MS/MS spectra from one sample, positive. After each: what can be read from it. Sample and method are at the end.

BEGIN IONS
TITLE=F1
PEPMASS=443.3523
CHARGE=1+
81.070 26 C6H9+
95.086 21 C7H11+
109.101 17 C8H13+
123.044 24 C7H7O2+
123.117 5 C9H15+
136.076 26
149.097 10 C10H13O+
163.113 11 C11H15O+
165.055 21 C9H9O3+
165.091 100 C10H13O2+
177.091 6 C11H13O2+
182.082 32
205.123 15 C13H17O2+
END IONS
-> Best ion formula, uncertain: C29H47O3+. RT 425 s.
Ranked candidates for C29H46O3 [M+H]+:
0.11 CC(C)=CCCC(C)=CCCC(C)=CCCC(C)(O)CCc1c(C)c(C)c(O)c(O)c1C
0.10 CC(C)=CCCC(C)=CCCC(C)=CCCC(C)(O)CCc1c(C)c(O)c(C)c(C)c1O
0.10 CC(C)=CCCC(C)=CCCC(C)=CCCC(C)(O)CCc1c(C)c(C)c(C)c(O)c1O
0.04 CCC(C)=CCCC(C)=CCCC(C)=CCC(C)(O)CCc1c(C)c(O)c(C)c(C)c1O
0.65 other

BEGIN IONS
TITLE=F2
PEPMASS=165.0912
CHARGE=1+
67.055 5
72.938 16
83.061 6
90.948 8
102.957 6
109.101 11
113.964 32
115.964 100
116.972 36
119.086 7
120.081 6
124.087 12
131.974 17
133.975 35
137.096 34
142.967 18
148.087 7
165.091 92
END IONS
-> Best ion formula, uncertain: C10H13O2+. Much of the strong signal is not assigned to this ion. RT 426 s.

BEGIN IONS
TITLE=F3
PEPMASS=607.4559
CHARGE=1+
59.050 33 C3H7O+
81.997 5
167.992 6
174.874 6
293.210 7 C16H30NaO3+
337.236 75 C18H34NaO4+
346.707 6
607.457 100 C34H64NaO7+ precursor
END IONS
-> Best ion formula, uncertain: C34H64NaO7+. This ion alone may not settle the call. RT 427 s.

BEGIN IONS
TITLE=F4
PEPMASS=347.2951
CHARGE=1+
123.044 100 C7H7O2+
347.296 13 C23H39O2+ precursor
END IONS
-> Best ion formula, uncertain: C23H39O2+. RT 429 s.
Ranked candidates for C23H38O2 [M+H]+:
0.16 hexadecyl benzoate, CCCCCCCCCCCCCCCCOC(=O)c1ccccc1
0.15 2-heptadecylcyclohexa-2,5-diene-1,4-dione, CCCCCCCCCCCCCCCCCC1=CC(=O)C=CC1=O
0.03 4-Hexadecyloxybenzaldehyde, CCCCCCCCCCCCCCCCOc1ccc(C=O)cc1
0.66 other

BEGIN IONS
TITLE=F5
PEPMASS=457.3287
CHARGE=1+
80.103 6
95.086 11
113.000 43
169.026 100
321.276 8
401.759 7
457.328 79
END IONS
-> Fragments with one fitting formula: 95.086 C7H11+. Ranked ion formulas (unconfirmed): C27H46NaO4+ 0.11. RT 430 s.

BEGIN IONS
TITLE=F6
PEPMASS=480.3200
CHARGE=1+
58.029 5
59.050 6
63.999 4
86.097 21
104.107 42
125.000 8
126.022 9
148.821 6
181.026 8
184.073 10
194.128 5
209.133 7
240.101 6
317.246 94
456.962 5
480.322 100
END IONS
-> Fragments with one fitting formula: 104.107 C5H14NO+, 86.097 C5H12N+, 59.050 C3H7O+. Commonly read as 104.107 (choline), though other structures fit. RT 432 s.

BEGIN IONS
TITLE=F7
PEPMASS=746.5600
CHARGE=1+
59.050 9 C3H7O+
87.044 4 C4H7O2+
89.060 100 C4H9O2+
131.071 5 C6H11O3+
133.086 62 C6H13O3+
177.112 17 C8H17O4+
679.306 5
END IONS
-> C37H80NO13+; most likely C37H76O13 as [M+NH4]+. No structure assigned. Class: Organooxygen compounds. RT 434 s.
Ranked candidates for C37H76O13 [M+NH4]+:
0.46 CCCCCCCCCCCCCOCCOCCOCCOCCOCCOCCOCCOCCOCCOCCOCCOCCO
0.04 CC(C)CCCCCCCCCCOCCOCCOCCOCCOCCOCCOCCOCCOCCOCCOCCOCCO
0.50 other

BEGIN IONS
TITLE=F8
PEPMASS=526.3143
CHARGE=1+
57.070 11 C4H9+
60.045 7 C2H6NO+
71.086 16 C5H11+
85.101 4 C6H13+
88.039 73 C3H6NO2+
95.086 12 C7H11+
104.107 20 C5H14NO+
106.050 31 C3H8NO3+
155.011 38 C3H8O5P+
184.073 26 C5H15NO4P+
341.305 100 C21H41O3+
342.308 6
354.300 5 C21H40NO3+
END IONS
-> A weak lead: LPS 18:0, C24H48NO9P, [M+H]+. RT 435 s.

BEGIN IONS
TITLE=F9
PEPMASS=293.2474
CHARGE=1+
67.055 62 C5H7+
69.070 10 C5H9+
81.070 86 C6H9+
83.086 6 C6H11+
95.086 100 C7H11+
107.086 13 C8H11+
109.101 50 C8H13+
121.101 13 C9H13+
123.117 27 C9H15+
131.086 10 C10H11+
135.117 18 C10H15+
137.133 19 C10H17+
145.101 6 C11H13+
151.112 15 C10H15O+
173.133 15
243.210 12 C18H27+ loss of CH6O2
261.222 10 C18H29O+ loss of CH4O
293.247 20 C19H33O2+ precursor
END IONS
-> A weak lead: FA 18:3 methyl ester, C19H32O2, [M+H]+. RT 436 s.

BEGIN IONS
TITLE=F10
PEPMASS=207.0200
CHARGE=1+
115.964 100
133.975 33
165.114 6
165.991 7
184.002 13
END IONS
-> Reads as inorganic or metal-containing ion. This scan alone may not settle the call. RT 437 s.

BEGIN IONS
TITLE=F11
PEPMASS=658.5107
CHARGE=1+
59.050 7 C3H7O+
87.044 7 C4H7O2+
89.060 100 C4H9O2+
133.086 56 C6H13O3+
177.112 18 C8H17O4+
459.280 6 C20H43O11+
END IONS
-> C33H72NO11+; most likely C33H68O11 as [M+NH4]+. No structure assigned. Class: Organooxygen compounds. RT 437 s.
Ranked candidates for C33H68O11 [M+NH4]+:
0.23 C13-Alcohol-10-ethoxylate, CCCCCCCCCCCCCOCCOCCOCCOCCOCCOCCOCCOCCOCCOCCO
0.20 CCCCCCCCCCCC(C)OCCOCCOCCOCCOCCOCCOCCOCCOCCOCCO
0.05 CC(C)CCCCCCCCCCOCCOCCOCCOCCOCCOCCOCCOCCOCCOCCO
0.52 other

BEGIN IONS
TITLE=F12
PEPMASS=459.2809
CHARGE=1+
53.892 5
80.923 7
81.900 6
89.060 100 C4H9O2+
115.979 9
133.086 47 C6H13O3+
192.804 7
230.080 14 C10H14O6+•
309.738 8
393.655 7
END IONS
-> Likely decaethylene glycol, OCCOCCOCCOCCOCCOCCOCCOCCOCCOCCO (C20H42O11, [M+H]+). Class: Organooxygen compounds. RT 438 s.
Ranked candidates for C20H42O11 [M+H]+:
0.75 decaethylene glycol, OCCOCCOCCOCCOCCOCCOCCOCCOCCOCCO
0.25 other

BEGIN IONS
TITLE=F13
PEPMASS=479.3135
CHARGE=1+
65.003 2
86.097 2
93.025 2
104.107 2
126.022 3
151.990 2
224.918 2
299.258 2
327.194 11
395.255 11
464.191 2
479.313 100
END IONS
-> Fragments with one fitting formula: 104.107 C5H14NO+, 86.097 C5H12N+. Commonly read as 104.107 (choline), 86.097 (leucine or isoleucine immonium), though other structures fit. RT 440 s.

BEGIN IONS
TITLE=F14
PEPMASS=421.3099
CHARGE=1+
69.070 7 C5H9+
81.070 7 C6H9+
89.060 9
95.086 8 C7H11+
109.102 9 C8H13+
113.000 6
123.044 9 C7H7O2+
133.087 7
136.076 10
155.010 11
159.118 8 C12H15+
165.091 100 C10H13O2+
169.026 9
182.083 11
201.165 13 C15H21+
205.122 9 C13H17O2+
380.251 6
421.315 7 C29H41O2+ precursor
END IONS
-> The ion is C29H41O2+. This scan alone may not settle the call. RT 442 s.
Ranked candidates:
0.16 CC(C)=CCCC(C)=CC=CC(C)=CC=CC1(C)CCc2c(C)c(O)c(C)c(C)c2O1 as [M+H]+
0.06 COc1cc(C)c(OC)c(CC=C(C)CC(O)C=C(C)CCC=C(C)C(O)CC=C(C)C)c1 as [M+H-2H2O]+ (in silico)
0.78 other

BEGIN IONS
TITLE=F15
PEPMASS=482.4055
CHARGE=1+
89.060 100
133.086 57
177.112 16
195.123 5 C8H19O5+
283.175 40 C12H27O7+
END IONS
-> C25H56NO7+; most likely C25H52O7 as [M+NH4]+. No structure assigned. Class: Organooxygen compounds. RT 443 s.
Ranked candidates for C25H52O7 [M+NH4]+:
0.27 CCCCCCCCCCCCCOCCOCCOCCOCCOCCOCCO
0.08 CCCCCCCCCCCC(C)OCCOCCOCCOCCOCCOCCO (in silico)
0.65 other

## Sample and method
Species: Mus musculus
MS platform: Q Exactive
Preparation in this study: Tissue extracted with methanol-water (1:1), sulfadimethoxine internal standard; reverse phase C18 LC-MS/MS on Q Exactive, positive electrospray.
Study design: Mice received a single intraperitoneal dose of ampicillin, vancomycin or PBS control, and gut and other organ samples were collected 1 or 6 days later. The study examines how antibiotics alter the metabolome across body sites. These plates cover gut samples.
Extract: methanol-water (1:1)
Material: colon
Method: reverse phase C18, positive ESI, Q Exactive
Data set: ABX 3D Mouse Plates 1-16
Keywords: 3DMouse
